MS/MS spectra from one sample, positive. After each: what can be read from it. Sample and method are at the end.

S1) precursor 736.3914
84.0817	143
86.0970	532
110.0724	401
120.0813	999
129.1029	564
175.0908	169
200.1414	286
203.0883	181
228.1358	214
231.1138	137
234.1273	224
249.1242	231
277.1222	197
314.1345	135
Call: Small ions: 120.0813 C8H10N+, 86.0970 C5H12N+, 84.0817 C5H10N+. Often a marker: 120.0813 (phenylalanine immonium), 86.0970 (leucine or isoleucine immonium); isomers are possible. Elutes at 4.9 min.

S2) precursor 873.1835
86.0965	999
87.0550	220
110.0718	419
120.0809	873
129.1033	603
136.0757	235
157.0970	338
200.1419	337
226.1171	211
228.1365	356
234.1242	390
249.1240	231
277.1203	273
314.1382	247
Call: Small ions: 129.1033 C6H13N2O+, 120.0809 C8H10N+, 87.0550 C3H7N2O+, 86.0965 C5H12N+. Often a marker: 120.0809 (phenylalanine immonium), 86.0965 (leucine or isoleucine immonium); isomers are possible. Elutes at 4.9 min.

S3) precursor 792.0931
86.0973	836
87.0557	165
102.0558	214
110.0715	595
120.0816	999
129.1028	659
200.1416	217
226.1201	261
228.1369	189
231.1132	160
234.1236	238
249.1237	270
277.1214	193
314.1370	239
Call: Small ions: 120.0816 C8H10N+, 110.0715 C5H8N3+, 102.0558 C4H8NO2+, 87.0557 C3H7N2O+, 86.0973 C5H12N+. Often a marker: 120.0816 (phenylalanine immonium), 110.0715 (histidine immonium), 86.0973 (leucine or isoleucine immonium); isomers are possible. Elutes at 4.9 min.

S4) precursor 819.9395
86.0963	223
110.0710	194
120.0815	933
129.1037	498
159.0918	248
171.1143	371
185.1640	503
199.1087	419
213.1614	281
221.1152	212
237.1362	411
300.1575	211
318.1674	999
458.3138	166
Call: Small ions: 159.0918 C10H11N2+, 129.1037 C6H13N2O+, 120.0815 C8H10N+, 86.0963 C5H12N+. Often a marker: 159.0918 (tryptophan immonium), 120.0815 (phenylalanine immonium), 86.0963 (leucine or isoleucine immonium); isomers are possible. Elutes at 4.0 min.

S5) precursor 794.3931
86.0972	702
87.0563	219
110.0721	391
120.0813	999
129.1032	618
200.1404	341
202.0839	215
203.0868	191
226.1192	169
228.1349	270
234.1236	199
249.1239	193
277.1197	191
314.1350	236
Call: Small ions: 129.1032 C6H13N2O+, 120.0813 C8H10N+, 87.0563 C3H7N2O+, 86.0972 C5H12N+. Often a marker: 120.0813 (phenylalanine immonium), 86.0972 (leucine or isoleucine immonium); isomers are possible. Elutes at 4.8 min.

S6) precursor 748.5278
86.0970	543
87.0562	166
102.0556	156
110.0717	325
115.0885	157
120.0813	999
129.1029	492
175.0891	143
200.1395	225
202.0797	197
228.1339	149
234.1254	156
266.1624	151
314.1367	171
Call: Small ions: 120.0813 C8H10N+, 102.0556 C4H8NO2+, 87.0562 C3H7N2O+, 86.0970 C5H12N+. Often a marker: 120.0813 (phenylalanine immonium), 86.0970 (leucine or isoleucine immonium); isomers are possible. Elutes at 4.9 min.

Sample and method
Species: Mus musculus
Instrument: impact
Preparation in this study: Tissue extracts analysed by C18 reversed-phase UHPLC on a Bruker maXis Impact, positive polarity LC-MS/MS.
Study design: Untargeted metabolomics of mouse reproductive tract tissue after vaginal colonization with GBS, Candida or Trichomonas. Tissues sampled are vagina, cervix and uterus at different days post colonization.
Material: vagina
Method: C18 RP-UHPLC positive maXis Impact
Treatment: Trichomonas colonization
